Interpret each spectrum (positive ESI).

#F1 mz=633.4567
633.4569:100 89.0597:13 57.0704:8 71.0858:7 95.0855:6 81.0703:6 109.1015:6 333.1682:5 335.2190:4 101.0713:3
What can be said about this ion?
C32H66NaO10+; most likely C32H66O10 as [M+Na]+. No structure assigned. Another ion of the same compound would help confirm this. Eluted at 294 s.
Peak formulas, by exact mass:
633.4569 C32H66NaO10+ precursor
109.1015 C8H13+
95.0855 C7H11+
89.0597 C4H9O2+
81.0703 C6H9+
71.0858 C5H11+
57.0704 C4H9+

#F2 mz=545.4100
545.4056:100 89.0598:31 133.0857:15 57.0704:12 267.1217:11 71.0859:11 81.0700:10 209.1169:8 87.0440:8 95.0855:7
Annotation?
By mass alone: 95.0855 C7H11+, 89.0598 C4H9O2+, 87.0440 C4H7O2+, 81.0700 C6H9+, 71.0859 C5H11+, 57.0704 C4H9+. Often a marker: 89.0598 (polyethylene glycol unit); isomers are possible. Eluted at 294 s.

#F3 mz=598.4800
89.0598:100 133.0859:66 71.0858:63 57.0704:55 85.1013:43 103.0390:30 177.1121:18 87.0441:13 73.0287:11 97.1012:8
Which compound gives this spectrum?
By mass alone: 103.0390 C4H7O3+, 97.1012 C7H13+, 89.0598 C4H9O2+, 87.0441 C4H7O2+, 85.1013 C6H13+, 73.0287 C3H5O2+, 71.0858 C5H11+, 57.0704 C4H9+. Often a marker: 89.0598 (polyethylene glycol unit); isomers are possible. Eluted at 294 s.

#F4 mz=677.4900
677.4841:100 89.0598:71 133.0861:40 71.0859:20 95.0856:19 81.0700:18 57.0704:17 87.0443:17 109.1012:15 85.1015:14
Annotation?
By mass alone: 109.1012 C8H13+, 95.0856 C7H11+, 89.0598 C4H9O2+, 87.0443 C4H7O2+, 85.1015 C6H13+, 81.0700 C6H9+, 71.0859 C5H11+, 57.0704 C4H9+. Often a marker: 89.0598 (polyethylene glycol unit); isomers are possible. Eluted at 294 s.

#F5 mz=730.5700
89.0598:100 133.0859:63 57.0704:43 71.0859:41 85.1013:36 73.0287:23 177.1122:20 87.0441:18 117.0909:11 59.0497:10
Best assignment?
Tentatively CCCCCCCCCCCCCCCOCCOCCOCCOCCOCCOCCOCCOCCOCCOCCOCCO or a related isomer (C37H76O12, [M+NH4]+). Eluted at 295 s.
Structure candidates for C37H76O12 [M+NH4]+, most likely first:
CCCCCCCCCCCCCCCOCCOCCOCCOCCOCCOCCOCCOCCOCCOCCOCCO: 0.51
other: 0.49
Peak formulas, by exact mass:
177.1122 C8H17O4+
133.0859 C6H13O3+
117.0909 C6H13O2+
89.0598 C4H9O2+
87.0441 C4H7O2+
85.1013 C6H13+
73.0287 C3H5O2+
71.0859 C5H11+
59.0497 C3H7O+
57.0704 C4H9+

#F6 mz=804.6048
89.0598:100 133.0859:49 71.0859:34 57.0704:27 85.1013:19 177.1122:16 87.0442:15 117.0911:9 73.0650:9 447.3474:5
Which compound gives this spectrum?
Tentatively CCCCCCCCCCCCCCOCCOCCOCCOCCOCCOCCOCCOCCOCCOCCOCCOCCOCCO or a related isomer (C40H82O14, [M+NH4]+). Likely class: Organooxygen compounds. Eluted at 295 s.
Structure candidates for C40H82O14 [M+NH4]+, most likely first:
CCCCCCCCCCCCCCOCCOCCOCCOCCOCCOCCOCCOCCOCCOCCOCCOCCOCCO: 0.52
other: 0.48
Peak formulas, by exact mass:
177.1122 C8H17O4+
133.0859 C6H13O3+
117.0911 C6H13O2+
89.0598 C4H9O2+
87.0442 C4H7O2+
85.1013 C6H13+
73.0650 C4H9O+
71.0859 C5H11+
57.0704 C4H9+

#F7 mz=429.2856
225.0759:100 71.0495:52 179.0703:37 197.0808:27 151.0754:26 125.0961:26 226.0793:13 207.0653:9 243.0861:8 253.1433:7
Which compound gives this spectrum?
C23H41O7+; most likely C23H40O7 as [M+H]+. No structure assigned. Eluted at 295 s.
Peak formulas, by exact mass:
253.1433 C14H21O4+ (C9H20O3 lost)
243.0861 C11H15O6+ (C12H26O lost)
225.0759 C11H13O5+
207.0653 C11H11O4+
197.0808 C10H13O4+
179.0703 C10H11O3+
151.0754 C9H11O2+
125.0961 C8H13O+
71.0495 C4H7O+

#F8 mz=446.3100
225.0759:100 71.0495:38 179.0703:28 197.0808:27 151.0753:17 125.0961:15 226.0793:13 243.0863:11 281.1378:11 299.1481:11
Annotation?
C23H44NO7+; most likely C23H40O7 as [M+NH4]+. No structure assigned. Eluted at 295 s.
Peak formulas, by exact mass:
243.0863 C11H15O6+
225.0759 C11H13O5+
197.0808 C10H13O4+
179.0703 C10H11O3+
151.0753 C9H11O2+
125.0961 C8H13O+
71.0495 C4H7O+

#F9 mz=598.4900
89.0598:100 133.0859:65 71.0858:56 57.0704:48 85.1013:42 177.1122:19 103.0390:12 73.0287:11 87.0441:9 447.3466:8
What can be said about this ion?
Tentatively CCCCCCCCCCCCCCCOCCOCCOCCOCCOCCOCCOCCOCCO or a related isomer (C31H64O9, [M+NH4]+). Eluted at 296 s.
Structure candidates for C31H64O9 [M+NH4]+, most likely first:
CCCCCCCCCCCCCCCOCCOCCOCCOCCOCCOCCOCCOCCO: 0.64
other: 0.36
Peak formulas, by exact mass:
103.0390 C4H7O3+
87.0441 C4H7O2+
85.1013 C6H13+
73.0287 C3H5O2+
71.0858 C5H11+
57.0704 C4H9+

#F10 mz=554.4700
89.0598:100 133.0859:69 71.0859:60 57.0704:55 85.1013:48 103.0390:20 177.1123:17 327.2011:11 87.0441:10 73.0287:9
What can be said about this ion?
By mass alone: 103.0390 C4H7O3+, 89.0598 C4H9O2+, 87.0441 C4H7O2+, 85.1013 C6H13+, 73.0287 C3H5O2+, 71.0859 C5H11+, 57.0704 C4H9+. Often a marker: 89.0598 (polyethylene glycol unit); isomers are possible. Eluted at 296 s.

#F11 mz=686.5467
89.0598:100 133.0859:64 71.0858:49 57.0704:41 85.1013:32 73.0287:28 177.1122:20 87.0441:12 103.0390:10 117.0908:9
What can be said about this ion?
Tentatively CCCCCCCCCCCCCCCOCCOCCOCCOCCOCCOCCOCCOCCOCCOCCO or a related isomer (C35H72O11, [M+NH4]+). Eluted at 296 s.
Structure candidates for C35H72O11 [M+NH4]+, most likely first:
CCCCCCCCCCCCCCCOCCOCCOCCOCCOCCOCCOCCOCCOCCOCCO: 0.40
other: 0.60
Peak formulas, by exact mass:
177.1122 C8H17O4+
133.0859 C6H13O3+
117.0908 C6H13O2+
103.0390 C4H7O3+
89.0598 C4H9O2+
87.0441 C4H7O2+
85.1013 C6H13+
73.0287 C3H5O2+
71.0858 C5H11+
57.0704 C4H9+

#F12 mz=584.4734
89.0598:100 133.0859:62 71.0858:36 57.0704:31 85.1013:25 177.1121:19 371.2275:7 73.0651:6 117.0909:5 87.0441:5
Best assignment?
Tentatively CCCCCCCCCCCCCCOCCOCCOCCOCCOCCOCCOCCOCCO or a related isomer (C30H62O9, [M+NH4]+). Eluted at 297 s.
Structure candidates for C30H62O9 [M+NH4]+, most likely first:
CCCCCCCCCCCCCCOCCOCCOCCOCCOCCOCCOCCOCCO: 0.51
other: 0.49
Peak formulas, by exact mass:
371.2275 C16H35O9+
177.1121 C8H17O4+
133.0859 C6H13O3+
117.0909 C6H13O2+
89.0598 C4H9O2+
87.0441 C4H7O2+
85.1013 C6H13+
73.0651 C4H9O+
71.0858 C5H11+
57.0704 C4H9+

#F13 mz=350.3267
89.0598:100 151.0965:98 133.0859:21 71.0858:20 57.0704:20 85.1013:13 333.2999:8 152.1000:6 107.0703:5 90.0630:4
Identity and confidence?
Tentatively 2-[2-(2-tridecoxyethoxy)ethoxy]ethanol, CCCCCCCCCCCCCOCCOCCOCCO or a related isomer (C19H40O4, [M+NH4]+). Eluted at 297 s.
Structure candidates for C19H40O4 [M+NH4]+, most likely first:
2-[2-(2-tridecoxyethoxy)ethoxy]ethanol, CCCCCCCCCCCCCOCCOCCOCCO: 0.59
2-[2-[2-(11-methyldodecoxy)ethoxy]ethoxy]ethanol, CC(C)CCCCCCCCCCOCCOCCOCCO: 0.07
other: 0.34
Peak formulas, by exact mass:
333.2999 C19H41O4+ (NH3 lost)
151.0965 C6H15O4+ (C13H29N lost)
107.0703 C4H11O3+
85.1013 C6H13+
71.0858 C5H11+
57.0704 C4H9+

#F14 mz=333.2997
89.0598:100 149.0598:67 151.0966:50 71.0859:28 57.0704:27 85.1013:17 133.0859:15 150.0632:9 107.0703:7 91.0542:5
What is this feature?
Tentatively 2-[2-(2-tridecoxyethoxy)ethoxy]ethanol, CCCCCCCCCCCCCOCCOCCOCCO or a related isomer (C19H40O4, [M+H]+). Likely class: Organooxygen compounds. Eluted at 297 s.
Structure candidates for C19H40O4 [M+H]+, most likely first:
2-[2-(2-tridecoxyethoxy)ethoxy]ethanol, CCCCCCCCCCCCCOCCOCCOCCO: 0.41
other: 0.59
Peak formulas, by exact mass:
151.0966 C6H15O4+ (C13H26 lost)
107.0703 C4H11O3+
91.0542 C7H7+
85.1013 C6H13+
71.0859 C5H11+
57.0704 C4H9+

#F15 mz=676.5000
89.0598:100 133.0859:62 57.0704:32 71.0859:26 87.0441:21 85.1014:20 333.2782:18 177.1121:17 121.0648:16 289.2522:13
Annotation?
Tentatively CCCCCCCCCCCCc1ccc(OCCOCCOCCOCCOCCOCCOCCOCCOCCO)cc1 or a related isomer (C36H66O10, [M+NH4]+). Eluted at 298 s.
Structure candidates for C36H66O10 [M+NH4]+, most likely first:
CCCCCCCCCCCCc1ccc(OCCOCCOCCOCCOCCOCCOCCOCCOCCO)cc1: 0.31
other: 0.69
Peak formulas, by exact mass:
333.2782 C22H37O2+
289.2522 C20H33O+
121.0648 C8H9O+
87.0441 C4H7O2+
85.1014 C6H13+
71.0859 C5H11+
57.0704 C4H9+

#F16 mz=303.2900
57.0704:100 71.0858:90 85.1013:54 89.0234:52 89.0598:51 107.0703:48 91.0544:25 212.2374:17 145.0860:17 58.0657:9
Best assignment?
Tentatively 2-(2-tetradecoxyethoxy)ethanol, CCCCCCCCCCCCCCOCCOCCO or a related isomer (C18H38O3, [M+H]+). Eluted at 298 s.
Structure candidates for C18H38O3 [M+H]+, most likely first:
2-(2-tetradecoxyethoxy)ethanol, CCCCCCCCCCCCCCOCCOCCO: 0.57
other: 0.43
Peak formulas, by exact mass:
107.0703 C4H11O3+ (C14H28 lost)
85.1013 C6H13+
71.0858 C5H11+
57.0704 C4H9+

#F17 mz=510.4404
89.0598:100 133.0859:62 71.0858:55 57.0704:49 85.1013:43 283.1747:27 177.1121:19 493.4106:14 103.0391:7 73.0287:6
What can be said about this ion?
By mass alone: 103.0391 C4H7O3+, 89.0598 C4H9O2+, 85.1013 C6H13+, 73.0287 C3H5O2+, 71.0858 C5H11+, 57.0704 C4H9+. Often a marker: 89.0598 (polyethylene glycol unit); isomers are possible. Eluted at 299 s.

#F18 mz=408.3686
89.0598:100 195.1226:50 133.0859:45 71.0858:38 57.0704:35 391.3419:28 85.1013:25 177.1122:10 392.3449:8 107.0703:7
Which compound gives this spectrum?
Tentatively 2-[2-[2-(2-tetradecoxyethoxy)ethoxy]ethoxy]ethanol, CCCCCCCCCCCCCCOCCOCCOCCOCCO or a related isomer (C22H46O5, [M+NH4]+). Likely class: Organooxygen compounds. Eluted at 299 s.
Structure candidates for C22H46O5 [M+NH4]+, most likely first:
2-[2-[2-(2-tetradecoxyethoxy)ethoxy]ethoxy]ethanol, CCCCCCCCCCCCCCOCCOCCOCCOCCO: 0.69
other: 0.31
Peak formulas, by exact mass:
391.3419 C22H47O5+ (NH3 lost)
195.1226 C8H19O5+
107.0703 C4H11O3+
85.1013 C6H13+
71.0858 C5H11+
57.0704 C4H9+

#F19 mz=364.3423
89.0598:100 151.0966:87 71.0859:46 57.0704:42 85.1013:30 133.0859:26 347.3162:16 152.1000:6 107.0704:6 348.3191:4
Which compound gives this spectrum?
Tentatively 2-[2-(2-tetradecoxyethoxy)ethoxy]ethanol, CCCCCCCCCCCCCCOCCOCCOCCO or a related isomer (C20H42O4, [M+NH4]+). Eluted at 299 s.
Structure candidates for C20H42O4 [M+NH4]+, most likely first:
2-[2-(2-tetradecoxyethoxy)ethoxy]ethanol, CCCCCCCCCCCCCCOCCOCCOCCO: 0.70
other: 0.30
Peak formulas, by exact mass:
347.3162 C20H43O4+ (NH3 lost)
151.0966 C6H15O4+
107.0704 C4H11O3+
85.1013 C6H13+
71.0859 C5H11+
57.0704 C4H9+

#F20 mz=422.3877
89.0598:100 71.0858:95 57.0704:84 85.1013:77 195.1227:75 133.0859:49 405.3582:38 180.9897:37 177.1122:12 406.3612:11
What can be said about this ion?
By mass alone: 89.0598 C4H9O2+, 85.1013 C6H13+, 71.0858 C5H11+, 57.0704 C4H9+. Often a marker: 89.0598 (polyethylene glycol unit); isomers are possible. Eluted at 299 s.

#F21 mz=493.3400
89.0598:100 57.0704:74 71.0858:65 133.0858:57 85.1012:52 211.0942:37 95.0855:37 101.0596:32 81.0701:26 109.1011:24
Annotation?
By mass alone: 109.1011 C8H13+, 95.0855 C7H11+, 89.0598 C4H9O2+, 85.1012 C6H13+, 81.0701 C6H9+, 71.0858 C5H11+, 57.0704 C4H9+. Often a marker: 89.0598 (polyethylene glycol unit); isomers are possible. Eluted at 300 s.

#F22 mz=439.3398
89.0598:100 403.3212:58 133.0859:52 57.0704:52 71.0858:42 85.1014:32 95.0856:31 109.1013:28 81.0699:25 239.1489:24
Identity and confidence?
By mass alone: 109.1013 C8H13+, 95.0856 C7H11+, 89.0598 C4H9O2+, 85.1014 C6H13+, 81.0699 C6H9+, 71.0858 C5H11+, 57.0704 C4H9+. Often a marker: 89.0598 (polyethylene glycol unit); isomers are possible. Eluted at 300 s.

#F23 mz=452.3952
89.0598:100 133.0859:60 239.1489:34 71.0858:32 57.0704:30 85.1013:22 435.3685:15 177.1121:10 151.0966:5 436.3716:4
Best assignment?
Tentatively CCCCCCCCCCCCCCOCCOCCOCCOCCOCCO or a related isomer (C24H50O6, [M+NH4]+). Eluted at 300 s.
Structure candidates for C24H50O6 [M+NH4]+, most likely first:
CCCCCCCCCCCCCCOCCOCCOCCOCCOCCO: 0.55
other: 0.45
Peak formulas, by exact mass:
435.3685 C24H51O6+ (NH3 lost)
239.1489 C10H23O6+
151.0966 C6H15O4+
85.1013 C6H13+
71.0858 C5H11+
57.0704 C4H9+

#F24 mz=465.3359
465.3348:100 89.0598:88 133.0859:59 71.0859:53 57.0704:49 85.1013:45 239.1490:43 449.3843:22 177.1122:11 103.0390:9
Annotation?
By mass alone: 103.0390 C4H7O3+, 89.0598 C4H9O2+, 85.1013 C6H13+, 71.0859 C5H11+, 57.0704 C4H9+. Often a marker: 89.0598 (polyethylene glycol unit); isomers are possible. Eluted at 300 s.

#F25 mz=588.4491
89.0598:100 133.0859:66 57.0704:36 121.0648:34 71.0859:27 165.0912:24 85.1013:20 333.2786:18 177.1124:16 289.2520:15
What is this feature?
Tentatively CCCCCCCCCCCCc1ccc(OCCOCCOCCOCCOCCOCCOCCO)cc1 or a related isomer (C32H58O8, [M+NH4]+). Eluted at 301 s.
Structure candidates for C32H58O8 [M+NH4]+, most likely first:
CCCCCCCCCCCCc1ccc(OCCOCCOCCOCCOCCOCCOCCO)cc1: 0.09
CCCCCCCCCCC(C)c1ccc(OCCOCCOCCOCCOCCOCCOCCO)cc1 (in silico): 0.03
other: 0.88
Peak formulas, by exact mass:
289.2520 C20H33O+
165.0912 C10H13O2+
121.0648 C8H9O+
85.1013 C6H13+
71.0859 C5H11+
57.0704 C4H9+

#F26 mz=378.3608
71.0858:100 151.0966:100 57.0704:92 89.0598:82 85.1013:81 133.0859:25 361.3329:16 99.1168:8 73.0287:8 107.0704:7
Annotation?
Mass differences fit NH3 to 361.3329. By mass alone: 107.0704 C4H11O3+, 99.1168 C7H15+, 89.0598 C4H9O2+, 85.1013 C6H13+, 73.0287 C3H5O2+, 71.0858 C5H11+, 57.0704 C4H9+. Often a marker: 89.0598 (polyethylene glycol unit); isomers are possible. Eluted at 301 s.

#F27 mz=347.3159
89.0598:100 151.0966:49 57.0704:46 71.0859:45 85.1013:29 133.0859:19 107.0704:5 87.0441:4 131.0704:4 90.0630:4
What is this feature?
Likely 2-[2-(2-tetradecoxyethoxy)ethoxy]ethanol, CCCCCCCCCCCCCCOCCOCCOCCO or a close isomer (C20H42O4, [M+H]+). Likely class: Organooxygen compounds. Eluted at 301 s.
Structure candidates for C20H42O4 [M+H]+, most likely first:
2-[2-(2-tetradecoxyethoxy)ethoxy]ethanol, CCCCCCCCCCCCCCOCCOCCOCCO: 0.71
other: 0.29
Peak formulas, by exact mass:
151.0966 C6H15O4+ (C14H28 lost)
107.0704 C4H11O3+
87.0441 C4H7O2+
85.1013 C6H13+
71.0859 C5H11+
57.0704 C4H9+

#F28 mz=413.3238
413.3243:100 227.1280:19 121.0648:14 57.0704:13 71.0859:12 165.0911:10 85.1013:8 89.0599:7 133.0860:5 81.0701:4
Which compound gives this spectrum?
Ion formula probably C22H46NaO5+. Another ion of the same compound would help confirm this. Eluted at 302 s.
Peak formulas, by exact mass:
413.3243 C22H46NaO5+ precursor
121.0648 C8H9O+
85.1013 C6H13+
81.0701 C6H9+
71.0859 C5H11+
57.0704 C4H9+

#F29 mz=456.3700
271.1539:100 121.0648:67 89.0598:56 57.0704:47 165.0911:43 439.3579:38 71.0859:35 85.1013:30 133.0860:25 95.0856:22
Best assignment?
By mass alone: 95.0856 C7H11+, 89.0598 C4H9O2+, 85.1013 C6H13+, 71.0859 C5H11+, 57.0704 C4H9+. Often a marker: 89.0598 (polyethylene glycol unit); isomers are possible. Eluted at 302 s.

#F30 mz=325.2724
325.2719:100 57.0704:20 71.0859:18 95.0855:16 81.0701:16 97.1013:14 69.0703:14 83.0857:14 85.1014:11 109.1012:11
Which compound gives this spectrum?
Ion formula probably C20H37O3+. A better scan would help confirm this. Eluted at 302 s.
Peak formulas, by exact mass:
325.2719 C20H37O3+ precursor
109.1012 C8H13+
97.1013 C7H13+
95.0855 C7H11+
85.1014 C6H13+
83.0857 C6H11+
81.0701 C6H9+
71.0859 C5H11+
69.0703 C5H9+
57.0704 C4H9+

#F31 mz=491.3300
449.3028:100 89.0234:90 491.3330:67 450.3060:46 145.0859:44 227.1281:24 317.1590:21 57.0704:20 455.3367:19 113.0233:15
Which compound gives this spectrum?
By mass alone: 113.0233 C5H5O3+, 89.0234 C3H5O3+, 57.0704 C4H9+. Eluted at 302 s.

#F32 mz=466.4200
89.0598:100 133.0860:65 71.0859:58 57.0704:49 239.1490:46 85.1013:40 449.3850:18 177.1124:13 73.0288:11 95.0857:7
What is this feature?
By mass alone: 95.0857 C7H11+, 89.0598 C4H9O2+, 85.1013 C6H13+, 73.0288 C3H5O2+, 71.0859 C5H11+, 57.0704 C4H9+. Often a marker: 89.0598 (polyethylene glycol unit); isomers are possible. Eluted at 302 s.

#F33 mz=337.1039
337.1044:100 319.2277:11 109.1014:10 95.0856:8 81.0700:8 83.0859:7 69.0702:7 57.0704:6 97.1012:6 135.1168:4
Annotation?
C18H18NaO5+; most likely C18H18O5 as [M+Na]+. No structure assigned. Eluted at 302 s.
Peak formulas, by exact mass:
337.1044 C18H18NaO5+ precursor
135.1168 C10H15+
109.1014 C8H13+
97.1012 C7H13+
95.0856 C7H11+
83.0859 C6H11+
81.0700 C6H9+
69.0702 C5H9+
57.0704 C4H9+

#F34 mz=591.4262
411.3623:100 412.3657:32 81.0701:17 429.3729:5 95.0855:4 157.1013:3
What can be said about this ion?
Tentatively CCC(CCC(C)C1CCC2C3C(=O)C=C4CC(OC5OC(CO)C(O)C(O)C5O)CCC4(C)C3CCC12C)C(C)C or a related isomer (C35H58O7, [M+H]+). Eluted at 303 s.
Structure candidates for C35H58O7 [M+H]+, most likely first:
CCC(CCC(C)C1CCC2C3C(=O)C=C4CC(OC5OC(CO)C(O)C(O)C5O)CCC4(C)C3CCC12C)C(C)C: 0.67
other: 0.33
Peak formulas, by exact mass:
429.3729 C29H49O2+ (C6H10O5 lost)
411.3623 C29H47O+ (C6H12O6 lost)
81.0701 C6H9+

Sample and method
Sample origin: Homo sapiens
Acquired on: Q Exactive
Sample metadata: material: oral cavity swab; method: C18 reverse phase, positive ESI, Q Exactive; time: day 5; extract: ethanol-water (9:1)
Tags: SEED, untargeted metabolomics, fecal
MassIVE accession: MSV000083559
